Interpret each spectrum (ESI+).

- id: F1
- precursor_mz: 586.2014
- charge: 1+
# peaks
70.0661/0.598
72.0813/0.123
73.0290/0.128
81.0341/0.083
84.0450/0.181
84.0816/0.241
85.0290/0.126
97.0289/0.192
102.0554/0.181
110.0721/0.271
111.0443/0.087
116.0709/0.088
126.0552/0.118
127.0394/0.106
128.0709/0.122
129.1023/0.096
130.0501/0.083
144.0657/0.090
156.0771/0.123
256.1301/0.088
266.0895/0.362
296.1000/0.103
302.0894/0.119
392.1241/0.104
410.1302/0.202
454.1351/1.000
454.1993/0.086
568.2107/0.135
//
Low-mass fragments fit 156.0771 C6H10N3O2+, 144.0657 C6H10NO3+, 130.0501 C5H8NO3+, 128.0709 C6H10NO2+, 127.0394 C6H7O3+, 126.0552 C6H8NO2+, 116.0709 C5H10NO2+, 111.0443 C6H7O2+, 110.0721 C5H8N3+, 102.0554 C4H8NO2+, 97.0289 C5H5O2+, 85.0290 C4H5O2+, 84.0816 C5H10N+, 84.0450 C4H6NO+, 81.0341 C5H5O+, 73.0290 C3H5O2+, 72.0813 C4H10N+, 70.0661 C4H8N+. Often a marker: 110.0721 (histidine immonium), 84.0816 (lysine or pipecolate immonium), 84.0450 (glutamate or glutamine fragment); isomers are possible. Retention time: 334 s.

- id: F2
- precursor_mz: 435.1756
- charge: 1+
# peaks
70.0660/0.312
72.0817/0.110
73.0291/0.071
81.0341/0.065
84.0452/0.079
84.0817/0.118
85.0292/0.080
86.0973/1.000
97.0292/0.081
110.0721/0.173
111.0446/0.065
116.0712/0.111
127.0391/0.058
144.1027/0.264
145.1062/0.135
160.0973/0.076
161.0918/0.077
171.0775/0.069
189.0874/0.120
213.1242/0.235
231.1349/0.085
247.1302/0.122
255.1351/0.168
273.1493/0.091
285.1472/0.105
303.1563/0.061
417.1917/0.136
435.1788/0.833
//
Low-mass fragments fit 171.0775 C7H11N2O3+, 160.0973 C7H14NO3+, 144.1027 C7H14NO2+, 116.0712 C5H10NO2+, 111.0446 C6H7O2+, 110.0721 C5H8N3+, 97.0292 C5H5O2+, 86.0973 C5H12N+, 85.0292 C4H5O2+, 84.0817 C5H10N+, 84.0452 C4H6NO+, 81.0341 C5H5O+, 73.0291 C3H5O2+, 72.0817 C4H10N+, 70.0660 C4H8N+. Often a marker: 110.0721 (histidine immonium), 86.0973 (leucine or isoleucine immonium), 70.0660 (proline immonium); isomers are possible. Retention time: 334 s.

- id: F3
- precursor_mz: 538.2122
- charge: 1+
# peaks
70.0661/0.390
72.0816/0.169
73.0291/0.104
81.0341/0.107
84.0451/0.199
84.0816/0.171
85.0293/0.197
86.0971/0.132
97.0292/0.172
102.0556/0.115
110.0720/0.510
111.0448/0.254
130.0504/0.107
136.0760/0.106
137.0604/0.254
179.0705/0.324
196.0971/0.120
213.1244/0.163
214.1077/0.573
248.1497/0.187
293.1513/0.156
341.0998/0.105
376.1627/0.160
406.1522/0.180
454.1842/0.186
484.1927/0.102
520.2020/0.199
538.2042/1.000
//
Precursor loses C6H10O5 to 376.1627, C12H20O10 to 214.1077. Low-mass fragments fit 136.0760 C8H10NO+, 130.0504 C5H8NO3+, 111.0448 C6H7O2+, 110.0720 C5H8N3+, 102.0556 C4H8NO2+, 97.0292 C5H5O2+, 86.0971 C5H12N+, 85.0293 C4H5O2+, 84.0816 C5H10N+, 84.0451 C4H6NO+, 81.0341 C5H5O+, 73.0291 C3H5O2+, 72.0816 C4H10N+. Often a marker: 136.0760 (tyrosine immonium), 110.0720 (histidine immonium), 86.0971 (leucine or isoleucine immonium); isomers are possible. Retention time: 333 s.

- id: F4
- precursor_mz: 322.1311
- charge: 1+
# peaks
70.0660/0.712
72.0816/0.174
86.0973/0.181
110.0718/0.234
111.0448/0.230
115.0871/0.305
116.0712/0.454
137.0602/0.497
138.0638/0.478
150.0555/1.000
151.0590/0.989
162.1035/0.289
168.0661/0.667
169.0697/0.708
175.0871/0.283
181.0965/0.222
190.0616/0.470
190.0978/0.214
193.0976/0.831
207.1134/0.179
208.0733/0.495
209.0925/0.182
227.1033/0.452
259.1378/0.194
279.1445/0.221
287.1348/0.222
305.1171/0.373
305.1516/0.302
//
Low-mass fragments fit 162.1035 C9H12N3+, 116.0712 C5H10NO2+, 115.0871 C5H11N2O+, 111.0448 C6H7O2+, 110.0718 C5H8N3+, 86.0973 C5H12N+, 72.0816 C4H10N+, 70.0660 C4H8N+. Often a marker: 110.0718 (histidine immonium), 86.0973 (leucine or isoleucine immonium), 70.0660 (proline immonium); isomers are possible. Retention time: 336 s.

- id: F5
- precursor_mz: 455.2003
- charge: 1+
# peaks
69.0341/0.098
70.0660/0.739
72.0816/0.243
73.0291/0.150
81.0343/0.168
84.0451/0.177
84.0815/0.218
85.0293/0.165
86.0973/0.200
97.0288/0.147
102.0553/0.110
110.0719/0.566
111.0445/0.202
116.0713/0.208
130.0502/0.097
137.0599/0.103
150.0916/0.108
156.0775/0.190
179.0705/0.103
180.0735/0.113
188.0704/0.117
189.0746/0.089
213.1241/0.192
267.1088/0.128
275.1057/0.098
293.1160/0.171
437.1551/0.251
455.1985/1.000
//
Low-mass fragments fit 156.0775 C6H10N3O2+, 130.0502 C5H8NO3+, 116.0713 C5H10NO2+, 111.0445 C6H7O2+, 110.0719 C5H8N3+, 102.0553 C4H8NO2+, 97.0288 C5H5O2+, 86.0973 C5H12N+, 85.0293 C4H5O2+, 84.0815 C5H10N+, 84.0451 C4H6NO+, 81.0343 C5H5O+, 73.0291 C3H5O2+, 72.0816 C4H10N+, 70.0660 C4H8N+, 69.0341 C4H5O+. Often a marker: 110.0719 (histidine immonium), 86.0973 (leucine or isoleucine immonium), 84.0815 (lysine or pipecolate immonium); isomers are possible. Retention time: 333 s.

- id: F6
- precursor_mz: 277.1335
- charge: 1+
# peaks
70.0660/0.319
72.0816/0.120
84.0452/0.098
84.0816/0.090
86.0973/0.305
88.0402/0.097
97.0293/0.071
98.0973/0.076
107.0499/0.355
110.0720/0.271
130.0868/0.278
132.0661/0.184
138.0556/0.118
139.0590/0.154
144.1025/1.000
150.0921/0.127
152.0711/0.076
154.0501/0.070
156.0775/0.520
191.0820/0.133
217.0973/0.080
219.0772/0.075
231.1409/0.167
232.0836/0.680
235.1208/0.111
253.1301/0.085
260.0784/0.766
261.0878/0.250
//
Low-mass fragments fit 156.0775 C6H10N3O2+, 150.0921 C9H12NO+, 144.1025 C7H14NO2+, 132.0661 C5H10NO3+, 130.0868 C6H12NO2+, 110.0720 C5H8N3+, 107.0499 C7H7O+, 98.0973 C6H12N+, 97.0293 C5H5O2+, 88.0402 C3H6NO2+, 86.0973 C5H12N+, 84.0816 C5H10N+, 84.0452 C4H6NO+, 72.0816 C4H10N+, 70.0660 C4H8N+. Often a marker: 110.0720 (histidine immonium), 86.0973 (leucine or isoleucine immonium), 70.0660 (proline immonium); isomers are possible. Retention time: 334 s.

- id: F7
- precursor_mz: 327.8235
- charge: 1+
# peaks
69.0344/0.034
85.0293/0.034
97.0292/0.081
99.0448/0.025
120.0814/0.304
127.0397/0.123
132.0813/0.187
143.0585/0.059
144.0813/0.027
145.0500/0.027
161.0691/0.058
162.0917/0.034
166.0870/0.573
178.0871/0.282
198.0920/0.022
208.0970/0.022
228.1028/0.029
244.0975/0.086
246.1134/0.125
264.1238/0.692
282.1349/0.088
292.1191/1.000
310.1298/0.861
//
Low-mass fragments fit 127.0397 C6H7O3+, 120.0814 C8H10N+, 97.0292 C5H5O2+. Often a marker: 120.0814 (phenylalanine immonium); isomers are possible. Retention time: 334 s.

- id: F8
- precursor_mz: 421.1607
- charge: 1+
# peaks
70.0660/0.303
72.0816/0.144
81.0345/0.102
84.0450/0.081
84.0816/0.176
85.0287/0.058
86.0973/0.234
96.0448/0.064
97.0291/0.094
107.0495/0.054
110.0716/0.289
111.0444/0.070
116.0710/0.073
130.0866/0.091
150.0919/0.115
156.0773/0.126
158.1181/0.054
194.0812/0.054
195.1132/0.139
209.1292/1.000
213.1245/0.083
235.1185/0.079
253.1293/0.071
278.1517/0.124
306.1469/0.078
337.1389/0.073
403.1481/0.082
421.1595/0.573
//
Low-mass fragments fit 158.1181 C8H16NO2+, 156.0773 C6H10N3O2+, 150.0919 C9H12NO+, 130.0866 C6H12NO2+, 116.0710 C5H10NO2+, 111.0444 C6H7O2+, 110.0716 C5H8N3+, 107.0495 C7H7O+, 97.0291 C5H5O2+, 96.0448 C5H6NO+, 86.0973 C5H12N+, 85.0287 C4H5O2+, 84.0816 C5H10N+, 84.0450 C4H6NO+, 81.0345 C5H5O+, 72.0816 C4H10N+, 70.0660 C4H8N+. Often a marker: 110.0716 (histidine immonium), 86.0973 (leucine or isoleucine immonium), 84.0816 (lysine or pipecolate immonium); isomers are possible. Retention time: 334 s.

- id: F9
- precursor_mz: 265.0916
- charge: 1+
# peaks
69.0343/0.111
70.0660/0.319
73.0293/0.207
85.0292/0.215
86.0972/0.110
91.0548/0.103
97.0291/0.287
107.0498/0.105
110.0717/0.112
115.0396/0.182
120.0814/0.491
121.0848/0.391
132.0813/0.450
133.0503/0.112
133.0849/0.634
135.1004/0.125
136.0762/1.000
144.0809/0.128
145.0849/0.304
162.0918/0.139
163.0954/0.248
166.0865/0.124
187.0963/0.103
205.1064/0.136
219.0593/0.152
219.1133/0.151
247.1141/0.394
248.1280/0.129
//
Precursor loses C5H8O4 to 133.0503, C6H12O6 to 85.0292. Low-mass fragments fit 133.0503 C5H9O4+, 115.0396 C5H7O3+, 110.0717 C5H8N3+, 107.0498 C7H7O+, 97.0291 C5H5O2+, 91.0548 C7H7+, 86.0972 C5H12N+, 85.0292 C4H5O2+, 73.0293 C3H5O2+, 70.0660 C4H8N+, 69.0343 C4H5O+. Often a marker: 70.0660 (proline immonium); isomers are possible. Retention time: 336 s.

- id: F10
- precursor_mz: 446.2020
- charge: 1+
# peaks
70.0660/0.675 (C4H8N+)
72.0818/0.141 (C4H10N+)
81.0343/0.147 (C5H5O+)
84.0816/0.134 (C5H10N+)
86.0609/0.158 (C4H8NO+)
86.0972/0.170 (C5H12N+)
97.0293/0.123 (C5H5O2+)
109.0528/0.150 (C6H7NO+•)
110.0720/0.344
111.0449/0.205 (C6H7O2+)
116.0711/0.137 (C5H10NO2+)
120.0813/0.146 (C8H10N+)
130.0869/0.190 (C6H12NO2+)
137.0602/0.145 (C8H9O2+)
141.0918/0.120 (C8H13O2+)
153.0555/0.134 (C8H9O3+)
162.0918/0.175 (C10H12NO+)
163.0759/0.953 (C10H11O2+)
166.0871/0.176 (C9H12NO2+)
178.0871/0.482 (C10H12NO2+)
179.0708/0.200 (C10H11O3+)
188.1077/0.155 (C12H14NO+)
248.1291/1.000 (C14H18NO3+)
250.0942/0.502 (C9H16NO7+)
266.1400/0.323 (C14H20NO4+)
284.1510/0.189 (C14H22NO5+)
428.1990/0.441
446.2050/0.388 (precursor)
//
Best ion formula, uncertain: C20H32NO10+. Retention time: 335 s.

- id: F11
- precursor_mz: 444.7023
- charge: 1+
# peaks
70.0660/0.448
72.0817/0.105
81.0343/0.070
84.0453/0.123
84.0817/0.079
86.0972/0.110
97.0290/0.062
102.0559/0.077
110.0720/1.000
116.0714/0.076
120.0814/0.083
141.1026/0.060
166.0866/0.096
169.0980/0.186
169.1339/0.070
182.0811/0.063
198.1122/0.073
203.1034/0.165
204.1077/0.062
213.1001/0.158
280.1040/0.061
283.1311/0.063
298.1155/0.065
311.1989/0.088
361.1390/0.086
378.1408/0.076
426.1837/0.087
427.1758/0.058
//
Low-mass fragments fit 169.0980 C8H13N2O2+, 141.1026 C7H13N2O+, 120.0814 C8H10N+, 116.0714 C5H10NO2+, 110.0720 C5H8N3+, 102.0559 C4H8NO2+, 97.0290 C5H5O2+, 86.0972 C5H12N+, 84.0817 C5H10N+, 84.0453 C4H6NO+, 81.0343 C5H5O+, 72.0817 C4H10N+, 70.0660 C4H8N+. Often a marker: 110.0720 (histidine immonium), 70.0660 (proline immonium); isomers are possible. Retention time: 334 s.

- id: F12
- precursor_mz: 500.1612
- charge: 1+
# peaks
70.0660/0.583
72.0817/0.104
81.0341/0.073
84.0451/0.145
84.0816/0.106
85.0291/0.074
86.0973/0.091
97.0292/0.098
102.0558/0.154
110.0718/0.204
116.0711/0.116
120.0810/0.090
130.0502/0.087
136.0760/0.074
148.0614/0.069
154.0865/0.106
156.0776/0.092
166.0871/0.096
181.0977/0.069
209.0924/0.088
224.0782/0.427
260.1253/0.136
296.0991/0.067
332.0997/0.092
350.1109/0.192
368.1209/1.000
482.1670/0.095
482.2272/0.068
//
Precursor loses C5H8O4 to 368.1209. Low-mass fragments fit 156.0776 C6H10N3O2+, 148.0614 C5H10NO4+, 136.0760 C8H10NO+, 130.0502 C5H8NO3+, 120.0810 C8H10N+, 116.0711 C5H10NO2+, 110.0718 C5H8N3+, 102.0558 C4H8NO2+, 97.0292 C5H5O2+, 86.0973 C5H12N+, 85.0291 C4H5O2+, 84.0816 C5H10N+, 84.0451 C4H6NO+, 81.0341 C5H5O+, 72.0817 C4H10N+, 70.0660 C4H8N+. Often a marker: 110.0718 (histidine immonium), 70.0660 (proline immonium); isomers are possible. Retention time: 336 s.

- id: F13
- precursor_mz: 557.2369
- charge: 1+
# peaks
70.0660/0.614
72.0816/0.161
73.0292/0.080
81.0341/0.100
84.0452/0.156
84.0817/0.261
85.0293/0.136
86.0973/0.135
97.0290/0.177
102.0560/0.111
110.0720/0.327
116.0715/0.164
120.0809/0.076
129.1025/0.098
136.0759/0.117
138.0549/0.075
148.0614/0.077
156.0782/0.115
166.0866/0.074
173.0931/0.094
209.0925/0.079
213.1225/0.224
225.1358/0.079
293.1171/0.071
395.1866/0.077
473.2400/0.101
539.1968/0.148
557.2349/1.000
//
Precursor loses C6H10O5 to 395.1866. Ranked ion formulas (unconfirmed): C24H30FN10O5+, score 0.88. Top candidate: [M+H]+ of C24H29FN10O5. If C24H30FN10O5+: assigned ions: 473.2400 C20H29N10O4+, 293.1171 C12H14FN6O2+, 173.0931 C7H13N2O3+, 166.0866 C9H12NO2+, 148.0614 C5H10NO4+, 138.0549 C7H8NO2+, 136.0759 C8H10NO+, 129.1025 C6H13N2O+, 120.0809 C8H10N+, 116.0715 C5H10NO2+, 102.0560 C4H8NO2+, 86.0973 C5H12N+, 85.0293 C4H5O2+, 84.0817 C5H10N+, 84.0452 C4H6NO+, 73.0292 C3H5O2+, 72.0816 C4H10N+, 70.0660 C4H8N+. Retention time: 336 s.

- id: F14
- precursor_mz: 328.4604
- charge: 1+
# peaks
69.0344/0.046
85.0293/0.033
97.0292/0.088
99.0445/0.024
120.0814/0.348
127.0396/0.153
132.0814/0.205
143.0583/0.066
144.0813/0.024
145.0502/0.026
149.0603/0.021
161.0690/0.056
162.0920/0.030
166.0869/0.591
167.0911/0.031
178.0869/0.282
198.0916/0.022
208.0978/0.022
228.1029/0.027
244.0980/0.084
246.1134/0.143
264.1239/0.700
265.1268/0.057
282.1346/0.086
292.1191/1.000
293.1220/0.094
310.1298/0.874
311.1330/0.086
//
Low-mass fragments fit 127.0396 C6H7O3+, 120.0814 C8H10N+, 97.0292 C5H5O2+. Often a marker: 120.0814 (phenylalanine immonium); isomers are possible. Retention time: 334 s.

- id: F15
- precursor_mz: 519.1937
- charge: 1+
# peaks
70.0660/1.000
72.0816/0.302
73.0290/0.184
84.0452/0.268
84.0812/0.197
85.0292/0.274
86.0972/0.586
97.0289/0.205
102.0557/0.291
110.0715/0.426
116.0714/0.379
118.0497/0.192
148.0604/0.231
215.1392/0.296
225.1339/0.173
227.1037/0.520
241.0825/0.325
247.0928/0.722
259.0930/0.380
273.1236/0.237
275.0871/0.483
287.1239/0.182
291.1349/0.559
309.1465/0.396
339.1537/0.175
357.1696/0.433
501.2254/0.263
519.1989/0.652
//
Low-mass fragments fit 116.0714 C5H10NO2+, 110.0715 C5H8N3+, 102.0557 C4H8NO2+, 97.0289 C5H5O2+, 86.0972 C5H12N+, 85.0292 C4H5O2+, 84.0812 C5H10N+, 84.0452 C4H6NO+, 73.0290 C3H5O2+, 72.0816 C4H10N+, 70.0660 C4H8N+. Often a marker: 110.0715 (histidine immonium), 86.0972 (leucine or isoleucine immonium), 84.0812 (lysine or pipecolate immonium); isomers are possible. Ranked ion formulas (unconfirmed): C20H31N4O12+, score 0.27. Retention time: 333 s.

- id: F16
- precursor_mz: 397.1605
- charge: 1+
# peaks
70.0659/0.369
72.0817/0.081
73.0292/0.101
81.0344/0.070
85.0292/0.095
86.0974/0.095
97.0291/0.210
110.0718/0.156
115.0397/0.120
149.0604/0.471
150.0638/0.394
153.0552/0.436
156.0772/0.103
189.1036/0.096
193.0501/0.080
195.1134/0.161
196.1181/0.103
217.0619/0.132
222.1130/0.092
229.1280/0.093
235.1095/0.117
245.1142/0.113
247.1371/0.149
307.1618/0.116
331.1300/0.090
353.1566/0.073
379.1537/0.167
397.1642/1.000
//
Precursor loses C6H10O5 to 235.1095. Low-mass fragments fit 156.0772 C6H10N3O2+, 153.0552 C8H9O3+, 115.0397 C5H7O3+, 110.0718 C5H8N3+, 97.0291 C5H5O2+, 86.0974 C5H12N+, 85.0292 C4H5O2+, 81.0344 C5H5O+, 73.0292 C3H5O2+, 72.0817 C4H10N+, 70.0659 C4H8N+. Often a marker: 110.0718 (histidine immonium), 86.0974 (leucine or isoleucine immonium), 70.0659 (proline immonium); isomers are possible. Retention time: 332 s.

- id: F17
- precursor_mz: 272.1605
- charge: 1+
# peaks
70.0659/0.232 (C4H8N+)
72.0816/0.087 (C4H10N+)
84.0815/0.088 (C5H10N+)
86.0972/0.205 (C5H12N+)
98.0608/0.076 (C5H8NO+)
110.0719/0.059 (C5H8N3+)
116.0712/0.348 (C5H10NO2+)
123.0922/0.162 (C7H11N2+)
127.0871/0.189 (C6H11N2O+)
130.0868/0.890 (C6H12NO2+)
132.1022/0.058 (C6H14NO2+)
141.0188/0.092 (C6H5O4+)
152.0711/0.120 (C8H10NO2+)
155.0819/0.097 (C7H11N2O2+)
156.0773/0.135 (C6H10N3O2+)
166.0866/0.141 (C9H12NO2+)
173.0927/0.107 (C7H13N2O3+ (C5H9NO lost))
176.0711/0.100 (C10H10NO2+ (C2H12N2O2 lost))
194.0818/0.482 (C10H12NO3+ (C2H10N2O lost))
208.0959/0.089
212.0924/0.256 (C10H14NO4+ (C2H8N2 lost))
215.1401/0.057 (C10H19N2O3+ (C2H3NO lost))
225.1242/0.065 (C11H17N2O3+ (CH5NO lost))
226.1081/0.139 (C11H16NO4+ (CH6N2 lost))
237.1247/0.063 (C12H17N2O3+ (H2O + NH3 lost))
244.1191/0.167
254.1029/1.000
255.1344/0.576 (C12H19N2O4+ (NH3 lost))
//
Best ion formula, uncertain: C12H22N3O4+. Retention time: 335 s.

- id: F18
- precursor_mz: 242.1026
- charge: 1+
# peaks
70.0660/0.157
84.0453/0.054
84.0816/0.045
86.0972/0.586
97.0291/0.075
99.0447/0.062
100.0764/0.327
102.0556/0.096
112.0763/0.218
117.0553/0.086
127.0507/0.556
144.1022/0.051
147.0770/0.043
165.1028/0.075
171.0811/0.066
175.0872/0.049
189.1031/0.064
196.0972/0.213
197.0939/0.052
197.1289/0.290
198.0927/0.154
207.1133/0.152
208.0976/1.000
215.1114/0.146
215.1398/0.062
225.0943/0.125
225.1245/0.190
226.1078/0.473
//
Best ion formula, uncertain: C11H16NO5+. Retention time: 336 s.

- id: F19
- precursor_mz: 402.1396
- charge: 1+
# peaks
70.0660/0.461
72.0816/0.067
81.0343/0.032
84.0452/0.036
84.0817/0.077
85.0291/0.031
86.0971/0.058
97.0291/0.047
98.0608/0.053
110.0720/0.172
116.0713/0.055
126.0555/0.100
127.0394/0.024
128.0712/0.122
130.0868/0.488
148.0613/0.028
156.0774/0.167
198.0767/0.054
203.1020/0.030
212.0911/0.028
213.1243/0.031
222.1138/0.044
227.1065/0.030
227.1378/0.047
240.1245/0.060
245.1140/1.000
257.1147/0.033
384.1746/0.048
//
Best ion formula, uncertain: C17H24NO10+. Another ion of the same compound would help confirm this. Retention time: 333 s.

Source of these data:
Source given for the study: cereal vinegar sediment (food)
Acquired on: Q Exactive HF-X
Method: positive mode, HSS T3, Q Exactive HF-X
Extract: 80% methanol
Material: cereal vinegar sediment
Title: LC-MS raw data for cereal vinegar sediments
Tags: cereal vinegar sediment, LC-MS
